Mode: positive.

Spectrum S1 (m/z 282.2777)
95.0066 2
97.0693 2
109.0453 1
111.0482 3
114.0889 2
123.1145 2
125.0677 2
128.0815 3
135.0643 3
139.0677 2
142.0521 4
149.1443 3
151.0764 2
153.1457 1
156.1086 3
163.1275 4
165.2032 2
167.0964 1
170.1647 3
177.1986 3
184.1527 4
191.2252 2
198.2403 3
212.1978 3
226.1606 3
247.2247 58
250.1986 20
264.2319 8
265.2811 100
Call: Ion formula probably C18H36NO+. Some main peaks are unassigned, so the spectrum may be mixed. It comes off at 342 s.

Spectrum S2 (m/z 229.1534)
96.0801 15 C6H10N+
102.0907 10 C5H12NO+
103.8794 5
109.1011 8 C8H13+
112.8675 5
123.1165 6 C9H15+
127.0385 32 C6H7O3+
128.9532 9
137.1055 5
154.1226 13 C9H16NO+
155.0698 100 C8H11O3+
157.0845 8
169.1330 22 C9H17N2O+
173.0948 8
176.1503 10
186.8746 4
186.8805 4
193.1217 11
194.1608 6
201.0918 10
211.1450 7
211.1867 9
Call: Ion formula C11H21N2O3+; adduct and structure open. This scan alone may not settle the call. It comes off at 309 s.

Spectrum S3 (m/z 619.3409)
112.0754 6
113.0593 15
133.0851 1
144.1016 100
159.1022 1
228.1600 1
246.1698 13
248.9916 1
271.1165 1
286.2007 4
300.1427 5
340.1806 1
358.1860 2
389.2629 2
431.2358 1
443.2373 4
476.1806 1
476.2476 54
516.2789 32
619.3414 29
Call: Fragments with one fitting formula: 144.1016 C7H14NO2+, 113.0593 C6H9O2+, 112.0754 C6H10NO+. Ranked ion formulas (unconfirmed): C29H51N2O12+ (score 0.22, explains 92%). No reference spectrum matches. It comes off at 324 s.

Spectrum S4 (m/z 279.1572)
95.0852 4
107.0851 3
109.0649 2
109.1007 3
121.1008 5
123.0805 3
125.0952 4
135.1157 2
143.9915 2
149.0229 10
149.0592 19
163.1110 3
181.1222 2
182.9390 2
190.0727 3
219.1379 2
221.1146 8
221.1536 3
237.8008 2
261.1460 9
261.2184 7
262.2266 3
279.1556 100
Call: Mass differences fit C2H4O2 to 219.1379. Fragments with one fitting formula: 123.0805 C8H11O+, 121.1008 C9H13+, 109.1007 C8H13+, 109.0649 C7H9O+, 107.0851 C8H11+, 95.0852 C7H11+. No formula scored well. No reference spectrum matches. It comes off at 306 s.

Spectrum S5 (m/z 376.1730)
91.0527 3
92.8850 2
110.1275 2
113.0591 11 C6H9O2+
114.0618 3
128.9528 7
144.1017 17
145.1053 8
147.0661 3
157.1913 2
192.9008 2
218.1821 2
263.0456 6
264.0491 17 C12H10NO6+
297.1490 2
316.1589 2
319.1078 18
320.1117 80 C16H18NO6+
376.1742 100 C20H26NO6+ (precursor)
Call: Ion formula probably C20H26NO6+. This scan alone may not settle the call. It comes off at 307 s.

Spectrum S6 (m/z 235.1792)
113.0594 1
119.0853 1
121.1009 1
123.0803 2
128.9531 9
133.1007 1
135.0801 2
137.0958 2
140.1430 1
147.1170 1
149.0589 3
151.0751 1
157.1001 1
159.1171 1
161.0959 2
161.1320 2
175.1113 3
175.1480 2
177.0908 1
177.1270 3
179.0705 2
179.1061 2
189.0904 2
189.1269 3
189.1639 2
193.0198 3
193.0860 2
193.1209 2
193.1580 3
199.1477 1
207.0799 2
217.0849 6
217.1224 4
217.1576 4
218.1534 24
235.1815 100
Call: Mass differences fit NH3 to 218.1534. Fragments with one fitting formula: 161.1320 C12H17+, 159.1171 C12H15+, 147.1170 C11H15+, 137.0958 C9H13O+, 135.0801 C9H11O+, 123.0803 C8H11O+, 121.1009 C9H13+, 119.0853 C9H11+. No formula scored well. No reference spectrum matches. It comes off at 328 s.

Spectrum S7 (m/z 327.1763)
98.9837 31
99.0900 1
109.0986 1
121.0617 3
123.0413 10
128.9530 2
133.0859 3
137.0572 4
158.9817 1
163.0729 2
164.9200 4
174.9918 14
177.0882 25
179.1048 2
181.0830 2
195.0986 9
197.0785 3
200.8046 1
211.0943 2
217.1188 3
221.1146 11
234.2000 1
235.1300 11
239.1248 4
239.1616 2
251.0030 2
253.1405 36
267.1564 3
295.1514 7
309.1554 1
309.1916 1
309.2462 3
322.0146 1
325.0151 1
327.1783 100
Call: Mass differences fit CH4O to 295.1514. Fragments with one fitting formula: 133.0859 C6H13O3+. No formula scored well. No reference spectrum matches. It comes off at 352 s.

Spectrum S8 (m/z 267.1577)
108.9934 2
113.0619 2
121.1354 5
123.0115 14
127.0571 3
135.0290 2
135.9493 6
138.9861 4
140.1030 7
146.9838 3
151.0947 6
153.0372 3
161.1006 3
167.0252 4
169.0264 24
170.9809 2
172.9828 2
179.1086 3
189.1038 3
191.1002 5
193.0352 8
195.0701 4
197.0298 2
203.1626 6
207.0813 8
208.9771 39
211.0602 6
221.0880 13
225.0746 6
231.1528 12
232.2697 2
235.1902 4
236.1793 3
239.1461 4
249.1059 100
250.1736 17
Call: Ion formula C15H23O4+; adduct and structure open. This scan alone may not settle the call. Some main peaks are unassigned, so the spectrum may be mixed. It comes off at 316 s.

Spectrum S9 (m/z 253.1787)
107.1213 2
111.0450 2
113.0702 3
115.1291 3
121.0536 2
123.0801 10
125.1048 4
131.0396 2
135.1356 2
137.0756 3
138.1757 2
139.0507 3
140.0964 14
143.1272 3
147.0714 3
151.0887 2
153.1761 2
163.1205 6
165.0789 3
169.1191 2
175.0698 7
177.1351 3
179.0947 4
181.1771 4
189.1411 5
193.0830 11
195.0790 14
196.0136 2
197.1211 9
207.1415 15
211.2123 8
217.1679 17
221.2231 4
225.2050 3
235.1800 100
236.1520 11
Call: Ion formula C15H25O3+; adduct and structure open. This scan alone may not settle the call. Some main peaks are unassigned, so the spectrum may be mixed. It comes off at 354 s.

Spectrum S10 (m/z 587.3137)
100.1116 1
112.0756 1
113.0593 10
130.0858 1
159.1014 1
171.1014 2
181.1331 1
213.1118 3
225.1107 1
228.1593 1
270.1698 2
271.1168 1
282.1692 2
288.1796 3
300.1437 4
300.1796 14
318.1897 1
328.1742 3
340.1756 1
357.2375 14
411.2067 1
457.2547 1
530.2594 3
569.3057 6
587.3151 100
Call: Mass differences fit H2O to 569.3057. Ranked ion formulas (unconfirmed): C28H47N2O11+ (score 0.72, explains 100%). If C28H47N2O11+: fragment formulas: 569.3057 C28H45N2O10+, 530.2594 C25H40NO11+, 457.2547 C22H37N2O8+, 357.2375 C18H33N2O5+, 328.1742 C16H26NO6+, 318.1897 C15H28NO6+, 300.1796 C15H26NO5+, 300.1437 C14H22NO6+, 288.1796 C14H26NO5+, 282.1692 C15H24NO4+, 271.1168 C13H19O6+, 270.1698 C14H24NO4+, 228.1593 C12H22NO3+, 225.1107 C12H17O4+, 213.1118 C11H17O4+, 181.1331 C10H17N2O+, 171.1014 C9H15O3+, 159.1014 C8H15O3+, 130.0858 C6H12NO2+, 113.0593 C6H9O2+, 112.0756 C6H10NO+, 100.1116 C6H14N+. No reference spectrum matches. It comes off at 332 s.

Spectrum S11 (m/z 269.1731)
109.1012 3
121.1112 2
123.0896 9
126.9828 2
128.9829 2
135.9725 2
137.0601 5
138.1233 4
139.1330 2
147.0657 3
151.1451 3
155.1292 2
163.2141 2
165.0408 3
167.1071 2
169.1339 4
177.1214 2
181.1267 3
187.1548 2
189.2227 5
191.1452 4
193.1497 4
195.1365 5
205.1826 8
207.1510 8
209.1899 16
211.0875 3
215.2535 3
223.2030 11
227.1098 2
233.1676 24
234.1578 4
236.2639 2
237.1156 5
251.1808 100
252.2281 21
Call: Ion formula C15H25O4+; adduct and structure open. This scan alone may not settle the call. Some main peaks are unassigned, so the spectrum may be mixed. It comes off at 302 s.

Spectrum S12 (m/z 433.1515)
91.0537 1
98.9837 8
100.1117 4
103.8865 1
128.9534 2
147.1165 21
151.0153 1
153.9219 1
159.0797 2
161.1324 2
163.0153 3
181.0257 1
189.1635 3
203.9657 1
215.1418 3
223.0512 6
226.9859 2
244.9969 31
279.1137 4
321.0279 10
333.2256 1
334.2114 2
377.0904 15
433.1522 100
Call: Mass differences fit C4H8 to 377.0904. Fragments with one fitting formula: 161.1324 C12H17+, 147.1165 C11H15+, 100.1117 C6H14N+. No formula scored well. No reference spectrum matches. It comes off at 318 s.

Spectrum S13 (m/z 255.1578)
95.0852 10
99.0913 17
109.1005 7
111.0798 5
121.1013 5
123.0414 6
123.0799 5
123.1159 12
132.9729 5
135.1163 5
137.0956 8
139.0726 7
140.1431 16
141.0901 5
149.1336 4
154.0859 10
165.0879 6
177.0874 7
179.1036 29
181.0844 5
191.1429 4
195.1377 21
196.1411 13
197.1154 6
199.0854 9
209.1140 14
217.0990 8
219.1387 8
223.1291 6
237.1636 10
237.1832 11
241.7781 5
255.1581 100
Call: Ion formula probably C14H23O4+. This scan alone may not settle the call. It comes off at 344 s.

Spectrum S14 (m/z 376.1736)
100.1116 10
123.0796 2
128.9529 4
147.0645 2
238.7925 2
263.0461 26
264.0495 33 C12H10NO6+
266.0320 1
276.7446 1
276.7645 1
277.1897 3
319.1086 39
320.1119 100 C16H18NO6+
349.1341 1
376.1727 74 C20H26NO6+ (precursor)
Call: Ion formula probably C20H26NO6+. This scan alone may not settle the call. It comes off at 367 s.

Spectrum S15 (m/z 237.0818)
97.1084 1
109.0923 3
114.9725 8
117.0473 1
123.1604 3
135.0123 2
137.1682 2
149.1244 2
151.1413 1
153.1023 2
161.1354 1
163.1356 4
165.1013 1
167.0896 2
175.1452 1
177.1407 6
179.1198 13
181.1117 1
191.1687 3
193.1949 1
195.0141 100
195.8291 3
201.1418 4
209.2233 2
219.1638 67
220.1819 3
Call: Likely calcium adduct ion: CaC8H21O3S+. This scan alone may not settle the call. It comes off at 362 s.

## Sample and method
Organism or sample type: Homo sapiens
Mass spectrometer: LTQ Orbitrap Velos
Treatment: MERS-CoV delta35 mutant infection
Material: Calu-3 2B4 cells
Method: lipidomics, positive mode
Time: 3 hours
Study: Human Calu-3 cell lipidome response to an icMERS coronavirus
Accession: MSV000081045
